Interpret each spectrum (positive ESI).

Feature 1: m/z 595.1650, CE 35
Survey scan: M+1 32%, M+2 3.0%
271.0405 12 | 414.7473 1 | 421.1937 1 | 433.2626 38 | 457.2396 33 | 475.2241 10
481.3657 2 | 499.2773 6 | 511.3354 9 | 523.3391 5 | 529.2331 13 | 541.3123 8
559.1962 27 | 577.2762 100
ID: Ion formula probably C27H31O15+. A better scan would help confirm this. Some main peaks are unassigned, so the spectrum may be mixed. RT = 2229 s

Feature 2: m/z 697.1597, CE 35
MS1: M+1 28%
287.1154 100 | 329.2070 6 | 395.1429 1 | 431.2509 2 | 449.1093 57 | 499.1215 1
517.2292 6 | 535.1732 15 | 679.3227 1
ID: Ion formula probably C30H33O19+. A better scan would help confirm this. RT = 2253 s

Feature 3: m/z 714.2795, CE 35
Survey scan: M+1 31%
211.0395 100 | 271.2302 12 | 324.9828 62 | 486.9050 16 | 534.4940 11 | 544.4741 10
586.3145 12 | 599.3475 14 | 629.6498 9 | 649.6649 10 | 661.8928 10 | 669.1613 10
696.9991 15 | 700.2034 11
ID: Candidate ion formulas, none certain: C33H50NO12P2+, score 0.12. RT = 2278 s

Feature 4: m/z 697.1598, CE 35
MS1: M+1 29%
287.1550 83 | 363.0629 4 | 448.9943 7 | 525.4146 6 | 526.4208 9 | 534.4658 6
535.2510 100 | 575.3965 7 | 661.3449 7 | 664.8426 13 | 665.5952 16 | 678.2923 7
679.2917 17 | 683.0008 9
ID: Ion formula probably C30H33O19+. A better scan would help confirm this. Some main peaks are unassigned, so the spectrum may be mixed. RT = 2326 s

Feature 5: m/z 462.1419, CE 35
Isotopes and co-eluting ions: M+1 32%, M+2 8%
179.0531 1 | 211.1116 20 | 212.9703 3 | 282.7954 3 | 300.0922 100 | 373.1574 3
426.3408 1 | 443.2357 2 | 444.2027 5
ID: Candidate ion formulas, none certain: C19H28NO10S+, score 0.09. RT = 2327 s

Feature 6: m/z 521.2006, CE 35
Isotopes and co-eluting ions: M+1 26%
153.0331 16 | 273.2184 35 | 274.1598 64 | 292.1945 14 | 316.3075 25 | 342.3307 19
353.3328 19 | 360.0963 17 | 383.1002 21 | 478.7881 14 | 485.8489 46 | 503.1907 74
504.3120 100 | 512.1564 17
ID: Neutral losses: H2O to 503.1907. RT = 2263 s

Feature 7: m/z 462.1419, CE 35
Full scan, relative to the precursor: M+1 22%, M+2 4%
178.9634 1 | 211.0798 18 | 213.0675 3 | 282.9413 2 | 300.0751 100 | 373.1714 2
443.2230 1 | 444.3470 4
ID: Candidate ion formulas, none certain: C21H25N3O7P+, score 0.20; C17H31NNaO8P2+, score 0.09. RT = 2324 s

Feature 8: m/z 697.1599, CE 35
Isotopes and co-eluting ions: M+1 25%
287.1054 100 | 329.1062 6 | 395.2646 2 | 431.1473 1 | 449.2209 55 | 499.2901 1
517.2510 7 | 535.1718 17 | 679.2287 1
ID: Likely Kaempferol 3-(6''-malonylglucoside)-7-glucoside, O=C(O)CC(=O)OCC1OC(Oc2c(-c3ccc(O)cc3)oc3cc(OC4OC(CO)C(O)C(O)C4O)cc(O)c3c2=O)C(O)C(O)C1O or a close isomer (C30H32O19, [M+H]+). A better scan would help confirm this. RT = 2259 s.
Peak formulas, by exact mass: m/z 287.1054 C20H15O2+
Ranked candidates for C30H32O19 [M+H]+: Kaempferol 3-(6''-malonylglucoside)-7-glucoside, O=C(O)CC(=O)OCC1OC(Oc2c(-c3ccc(O)cc3)oc3cc(OC4OC(CO)C(O)C(O)C4O)cc(O)c3c2=O)C(O)C(O)C1O: 0.14; none of these: 0.86

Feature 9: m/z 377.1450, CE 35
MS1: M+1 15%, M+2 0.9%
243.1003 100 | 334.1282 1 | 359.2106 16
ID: Tentatively Riboflavin, Cc1cc2nc3c(=O)[nH]c(=O)nc-3n(CC(O)C(O)C(O)CO)c2cc1C (C17H20N4O6, [M+H]+). A better scan would help confirm this. RT = 2283 s.
Peak formulas, by exact mass: m/z 243.1003 C13H13N3O2+•
Ranked candidates for C17H20N4O6 [M+H]+: Riboflavin, Cc1cc2nc3c(=O)[nH]c(=O)nc-3n(CC(O)C(O)C(O)CO)c2cc1C: 0.60; none of these: 0.40

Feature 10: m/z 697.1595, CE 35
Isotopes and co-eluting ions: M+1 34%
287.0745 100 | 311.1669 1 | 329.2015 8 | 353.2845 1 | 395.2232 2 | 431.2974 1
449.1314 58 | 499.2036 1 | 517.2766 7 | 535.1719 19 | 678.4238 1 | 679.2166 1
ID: Ion formula probably C30H33O19+. A better scan would help confirm this. RT = 2255 s

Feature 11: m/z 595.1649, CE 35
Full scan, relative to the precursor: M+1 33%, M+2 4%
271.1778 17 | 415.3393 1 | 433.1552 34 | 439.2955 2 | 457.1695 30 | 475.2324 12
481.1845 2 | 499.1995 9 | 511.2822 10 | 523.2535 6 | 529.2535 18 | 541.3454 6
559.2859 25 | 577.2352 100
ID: Ion formula probably C27H31O15+. A better scan would help confirm this. Some main peaks are unassigned, so the spectrum may be mixed. RT = 2231 s

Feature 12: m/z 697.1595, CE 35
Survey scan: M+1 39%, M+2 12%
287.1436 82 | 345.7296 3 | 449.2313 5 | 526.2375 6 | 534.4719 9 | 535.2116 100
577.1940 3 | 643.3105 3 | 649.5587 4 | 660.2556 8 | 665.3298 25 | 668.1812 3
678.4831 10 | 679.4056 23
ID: Ion formula probably C30H33O19+. A better scan would help confirm this. Some main peaks are unassigned, so the spectrum may be mixed. RT = 2324 s

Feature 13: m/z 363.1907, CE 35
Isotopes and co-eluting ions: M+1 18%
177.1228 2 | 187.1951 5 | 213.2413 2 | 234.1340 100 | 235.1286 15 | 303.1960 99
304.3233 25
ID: Candidate ion formulas, none certain: C19H27N2O5+, score 0.71. If right, neutral C19H26N2O5, [M+H]+. Assuming C19H27N2O5+: fragments: 235.1286 C9H19N2O5+, 234.1340 C10H20NO5+. RT = 2229 s

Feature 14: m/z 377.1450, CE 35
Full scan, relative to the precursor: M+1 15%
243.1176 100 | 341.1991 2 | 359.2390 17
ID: Ion formula probably C17H21N4O6+. A better scan would help confirm this. Some main peaks are unassigned, so the spectrum may be mixed. RT = 2280 s

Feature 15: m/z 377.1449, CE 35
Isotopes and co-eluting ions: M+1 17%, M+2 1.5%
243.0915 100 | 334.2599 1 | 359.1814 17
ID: Ion formula probably C17H21N4O6+. A better scan would help confirm this. Some main peaks are unassigned, so the spectrum may be mixed. RT = 2301 s

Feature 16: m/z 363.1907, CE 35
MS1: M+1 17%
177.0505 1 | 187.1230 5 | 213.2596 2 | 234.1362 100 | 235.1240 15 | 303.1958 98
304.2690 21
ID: Candidate ion formulas, none certain: C19H27N2O5+, score 0.65. If right, neutral C19H26N2O5, [M+H]+. Assuming C19H27N2O5+: assigned ions: 235.1240 C16H15N2+, 187.1230 C12H15N2+. RT = 2227 s

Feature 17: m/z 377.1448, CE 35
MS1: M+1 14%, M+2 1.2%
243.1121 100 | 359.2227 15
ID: Ion formula probably C17H21N4O6+. A better scan would help confirm this. RT = 2295 s.
Peak formulas, by exact mass: m/z 243.1121 C14H15N2O2+
Ranked candidates for C17H20N4O6 [M+H]+: Riboflavin, Cc1cc2nc3c(=O)[nH]c(=O)nc-3n(CC(O)C(O)C(O)CO)c2cc1C: 0.21; none of these: 0.79

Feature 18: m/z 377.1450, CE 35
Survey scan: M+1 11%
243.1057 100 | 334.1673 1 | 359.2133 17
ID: Ion formula probably C17H21N4O6+. A better scan would help confirm this. Some main peaks are unassigned, so the spectrum may be mixed. RT = 2282 s

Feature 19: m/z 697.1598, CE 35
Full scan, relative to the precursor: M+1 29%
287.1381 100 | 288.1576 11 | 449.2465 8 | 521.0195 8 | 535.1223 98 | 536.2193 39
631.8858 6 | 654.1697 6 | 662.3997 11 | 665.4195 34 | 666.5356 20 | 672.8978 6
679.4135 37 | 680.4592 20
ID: Ion formula probably C30H33O19+. A better scan would help confirm this. Some main peaks are unassigned, so the spectrum may be mixed. RT = 2327 s

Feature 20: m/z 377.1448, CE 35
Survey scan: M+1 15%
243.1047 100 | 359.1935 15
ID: Ion formula probably C17H21N4O6+. A better scan would help confirm this. Some main peaks are unassigned, so the spectrum may be mixed. RT = 2285 s

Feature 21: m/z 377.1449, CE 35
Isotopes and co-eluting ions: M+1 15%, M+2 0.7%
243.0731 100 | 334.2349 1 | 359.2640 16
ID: Ion formula probably C17H21N4O6+. A better scan would help confirm this. RT = 2297 s.
Peak formulas, by exact mass: m/z 243.0731 C8H11N4O5+
Ranked candidates for C17H20N4O6 [M+H]+: Riboflavin, Cc1cc2nc3c(=O)[nH]c(=O)nc-3n(CC(O)C(O)C(O)CO)c2cc1C: 0.21; none of these: 0.79

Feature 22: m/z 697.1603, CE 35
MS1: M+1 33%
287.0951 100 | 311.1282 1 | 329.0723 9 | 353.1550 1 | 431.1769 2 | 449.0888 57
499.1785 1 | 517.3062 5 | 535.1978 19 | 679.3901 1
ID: Ion formula probably C30H33O19+. A better scan would help confirm this. RT = 2251 s

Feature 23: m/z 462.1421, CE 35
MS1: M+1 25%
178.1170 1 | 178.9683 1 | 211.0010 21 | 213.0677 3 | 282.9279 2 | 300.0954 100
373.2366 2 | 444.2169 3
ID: No confident match or formula. RT = 2318 s

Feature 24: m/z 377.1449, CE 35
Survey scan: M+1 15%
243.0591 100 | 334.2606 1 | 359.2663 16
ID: Ion formula probably C17H21N4O6+. A better scan would help confirm this. RT = 2289 s

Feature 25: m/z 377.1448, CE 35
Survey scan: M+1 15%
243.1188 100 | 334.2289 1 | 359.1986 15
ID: Ion formula probably C17H21N4O6+. A better scan would help confirm this. Some main peaks are unassigned, so the spectrum may be mixed. RT = 2287 s

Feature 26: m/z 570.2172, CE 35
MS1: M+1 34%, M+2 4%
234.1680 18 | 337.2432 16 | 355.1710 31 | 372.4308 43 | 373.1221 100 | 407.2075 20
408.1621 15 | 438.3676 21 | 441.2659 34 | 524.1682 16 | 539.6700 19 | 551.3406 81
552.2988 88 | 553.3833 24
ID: Ion formula probably C26H36NO13+. Some main peaks are unassigned, so the spectrum may be mixed. RT = 2318 s

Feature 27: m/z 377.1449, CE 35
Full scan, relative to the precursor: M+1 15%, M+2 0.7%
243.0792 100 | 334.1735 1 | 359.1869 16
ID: Ion formula probably C17H21N4O6+. A better scan would help confirm this. RT = 2293 s.
Peak formulas, by exact mass: m/z 243.0792 C16H9N3+•
Ranked candidates for C17H20N4O6 [M+H]+: Riboflavin, Cc1cc2nc3c(=O)[nH]c(=O)nc-3n(CC(O)C(O)C(O)CO)c2cc1C: 0.21; none of these: 0.79

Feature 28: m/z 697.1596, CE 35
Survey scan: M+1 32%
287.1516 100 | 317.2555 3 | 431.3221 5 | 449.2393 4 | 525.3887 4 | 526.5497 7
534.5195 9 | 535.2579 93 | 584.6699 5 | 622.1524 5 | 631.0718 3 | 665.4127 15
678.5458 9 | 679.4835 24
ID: Ion formula probably C30H33O19+. A better scan would help confirm this. Some main peaks are unassigned, so the spectrum may be mixed. RT = 2328 s

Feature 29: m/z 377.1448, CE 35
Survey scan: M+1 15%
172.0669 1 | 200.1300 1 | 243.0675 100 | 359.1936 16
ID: Ion formula probably C17H21N4O6+. A better scan would help confirm this. RT = 2299 s.
Ranked candidates for C17H20N4O6 [M+H]+: Riboflavin, Cc1cc2nc3c(=O)[nH]c(=O)nc-3n(CC(O)C(O)C(O)CO)c2cc1C: 0.21; none of these: 0.79

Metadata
Listed for the study as a whole: Petroselinum crispum, blank sample
Instrument: LTQ-FT (Thermo Fisher Scientific)
Sample metadata: treatment: cultivation shelf grown; organism: Petroselinum crispum; tissue: root; cultivar: Paramount
Title: LC-MS analysis of parsley
